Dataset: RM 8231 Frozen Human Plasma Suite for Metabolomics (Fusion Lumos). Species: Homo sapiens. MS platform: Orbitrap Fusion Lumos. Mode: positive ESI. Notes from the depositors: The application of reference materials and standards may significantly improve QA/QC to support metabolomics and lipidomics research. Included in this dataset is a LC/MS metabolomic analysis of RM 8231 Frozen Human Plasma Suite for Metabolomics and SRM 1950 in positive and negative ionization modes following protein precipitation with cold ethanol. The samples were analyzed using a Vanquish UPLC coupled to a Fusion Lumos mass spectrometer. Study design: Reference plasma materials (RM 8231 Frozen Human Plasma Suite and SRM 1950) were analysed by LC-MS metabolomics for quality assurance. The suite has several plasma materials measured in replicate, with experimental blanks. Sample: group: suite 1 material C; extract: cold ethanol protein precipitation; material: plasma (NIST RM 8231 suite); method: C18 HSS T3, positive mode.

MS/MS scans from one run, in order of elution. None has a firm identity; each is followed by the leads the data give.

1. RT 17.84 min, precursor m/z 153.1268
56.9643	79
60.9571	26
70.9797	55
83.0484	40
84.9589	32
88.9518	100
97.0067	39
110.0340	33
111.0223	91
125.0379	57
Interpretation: Likely formula C10H16O ([M+H]+, ion C10H17O+). Some main peaks are unassigned, so the spectrum may be mixed.

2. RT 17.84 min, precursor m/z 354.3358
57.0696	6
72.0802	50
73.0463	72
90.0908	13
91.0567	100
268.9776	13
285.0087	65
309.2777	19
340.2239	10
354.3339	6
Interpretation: Neutral losses: C2H7N to 309.2777. Fragments: 309.2777 C20H37O2+, 90.0908 C4H12NO+, 72.0802 C4H10N+, 57.0696 C4H9+. Ion formula probably C22H44NO2+. Some main peaks are unassigned, so the spectrum may be mixed.

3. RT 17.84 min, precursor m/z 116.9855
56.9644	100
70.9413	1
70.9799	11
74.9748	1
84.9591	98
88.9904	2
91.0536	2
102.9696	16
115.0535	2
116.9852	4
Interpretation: Reads as inorganic or metal-containing ion. Confidence 0.80.

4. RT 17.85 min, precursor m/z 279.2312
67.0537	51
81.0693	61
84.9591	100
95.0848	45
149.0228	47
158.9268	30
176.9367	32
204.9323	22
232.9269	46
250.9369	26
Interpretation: Ion formula probably C18H31O2+. Some main peaks are unassigned, so the spectrum may be mixed.

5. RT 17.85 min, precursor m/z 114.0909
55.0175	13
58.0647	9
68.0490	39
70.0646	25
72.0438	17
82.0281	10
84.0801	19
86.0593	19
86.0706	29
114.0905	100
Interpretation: Neutral losses: C2H4 to 86.0593, CH2O to 84.0801, C3H6 to 72.0438, C2H6O to 68.0490. Main product ions: 70.0646 C4H8N+, 68.0490 C4H6N+. Likely formula C6H11NO ([M+H]+, ion C6H12NO+). Confidence 0.72.
Candidates for C6H11NO [M+H]+, with the chance of each: Caprolactam, OC1=NCCCCC1 33%; 2-imino-4-methylpentanal, CC(C)CC(=N)C=O 5%; 2-iminohexanal, CCCCC(=N)C=O 5%; something else 57%

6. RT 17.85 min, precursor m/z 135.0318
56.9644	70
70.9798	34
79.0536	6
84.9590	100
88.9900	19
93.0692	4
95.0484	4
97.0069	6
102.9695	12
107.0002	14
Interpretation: Neutral losses: C2H4 to 107.0002, C2H6O to 88.9900.

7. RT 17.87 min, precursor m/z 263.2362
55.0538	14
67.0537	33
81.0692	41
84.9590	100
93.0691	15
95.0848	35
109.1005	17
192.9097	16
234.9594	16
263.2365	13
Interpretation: Main product ions: 109.1005 C8H13+, 95.0848 C7H11+, 81.0692 C6H9+, 67.0537 C5H7+. Ion formula C18H31O+; adduct and structure open. Confidence 1.00.

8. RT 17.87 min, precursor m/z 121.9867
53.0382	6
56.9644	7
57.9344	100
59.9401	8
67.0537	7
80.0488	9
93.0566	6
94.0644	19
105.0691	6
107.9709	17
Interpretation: No confident match or formula.

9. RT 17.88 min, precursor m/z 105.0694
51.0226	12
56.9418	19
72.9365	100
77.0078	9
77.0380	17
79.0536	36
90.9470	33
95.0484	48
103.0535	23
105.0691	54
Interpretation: Neutral losses: C2H4 to 77.0380. Assigned ions: 79.0536 C6H7+, 77.0380 C6H5+, 51.0226 C4H3+. Ion formula probably C8H9+. Some main peaks are unassigned, so the spectrum may be mixed.

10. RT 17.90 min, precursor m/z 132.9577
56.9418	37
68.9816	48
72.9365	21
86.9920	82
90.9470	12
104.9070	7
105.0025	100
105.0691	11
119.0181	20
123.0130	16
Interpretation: Neutral losses: C2H2O to 90.9470, C2H4O2 to 72.9365.

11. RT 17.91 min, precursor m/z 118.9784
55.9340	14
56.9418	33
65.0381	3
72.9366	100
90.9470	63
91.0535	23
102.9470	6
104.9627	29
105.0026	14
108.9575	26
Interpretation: Reads as inorganic or metal-containing ion. Confidence 0.80.

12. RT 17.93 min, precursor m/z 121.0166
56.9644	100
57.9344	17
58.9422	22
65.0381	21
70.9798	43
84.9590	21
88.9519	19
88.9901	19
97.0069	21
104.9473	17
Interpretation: Reads as inorganic or metal-containing ion. Confidence 0.80.

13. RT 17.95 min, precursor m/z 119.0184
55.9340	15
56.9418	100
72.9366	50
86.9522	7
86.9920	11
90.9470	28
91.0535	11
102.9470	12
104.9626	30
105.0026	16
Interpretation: Reads as inorganic or metal-containing ion. Confidence 0.80.

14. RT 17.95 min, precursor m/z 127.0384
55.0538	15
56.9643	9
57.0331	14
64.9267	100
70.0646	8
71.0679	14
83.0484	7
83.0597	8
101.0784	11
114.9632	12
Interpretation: Ion formula C6H7O3+; adduct and structure open. A better scan would help confirm this. Some main peaks are unassigned, so the spectrum may be mixed.

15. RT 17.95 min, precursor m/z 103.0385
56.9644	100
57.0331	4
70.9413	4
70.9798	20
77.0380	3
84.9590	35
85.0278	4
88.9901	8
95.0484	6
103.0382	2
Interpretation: Ion formula probably C4H7O3+. The call may need more than this one scan. Some main peaks are unassigned, so the spectrum may be mixed.
